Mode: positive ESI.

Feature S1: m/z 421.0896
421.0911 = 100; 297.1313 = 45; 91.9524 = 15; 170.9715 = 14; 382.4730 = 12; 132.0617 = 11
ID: Tentative composition C21H18NaO8+. Possibly formed in the source. Retention 4.5 min.

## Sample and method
Sample origin: Stachytarpheta cayennensis
Instrument: Q Exactive
Preparation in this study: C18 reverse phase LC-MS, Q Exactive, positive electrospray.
Latitude and longitude as deposited: 21.63 N, 158.04 W
Method: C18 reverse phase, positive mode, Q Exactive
Extract: methanol-water (4:1)
Material: plant
Project: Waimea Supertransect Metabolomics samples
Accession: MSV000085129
